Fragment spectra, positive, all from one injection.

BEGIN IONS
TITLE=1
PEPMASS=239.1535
131.0345 3
154.0688 3
166.0962 3
169.0764 4 C11H9N2+ (C5H10 lost)
180.9829 4
181.0722 2
182.0824 49 C12H10N2+•
183.0849 8
195.0911 8 C13H11N2+ (C3H8 lost)
196.0969 6
207.1314 3
239.1534 100 precursor
END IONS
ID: Ion formula probably C16H19N2+. The call may need more than this one scan. Observed at 174 s.

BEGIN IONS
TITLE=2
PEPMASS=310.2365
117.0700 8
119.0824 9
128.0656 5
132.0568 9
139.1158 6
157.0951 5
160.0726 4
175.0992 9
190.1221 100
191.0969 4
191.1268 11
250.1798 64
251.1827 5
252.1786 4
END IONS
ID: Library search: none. Formula candidates: C18H32NO3+ (score 0.27, explains 28%). Observed at 171 s.

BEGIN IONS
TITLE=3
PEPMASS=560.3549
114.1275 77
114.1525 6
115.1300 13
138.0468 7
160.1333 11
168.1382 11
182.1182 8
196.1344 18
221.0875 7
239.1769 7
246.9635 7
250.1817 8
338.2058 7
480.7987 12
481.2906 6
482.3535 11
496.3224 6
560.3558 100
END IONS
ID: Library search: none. No formula scored well. Fragments with one fitting formula: 168.1382 C10H18NO+, 160.1333 C8H18NO2+, 114.1275 C7H16N+. Observed at 231 s.

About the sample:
Source given for the study: Alcyonacea
Mass spectrometer: maXis 4G
Preparation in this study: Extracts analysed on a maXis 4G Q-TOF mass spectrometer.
Sample metadata: method: maXis 4G, LC-MS/MS
Study: SIO coral
Accession: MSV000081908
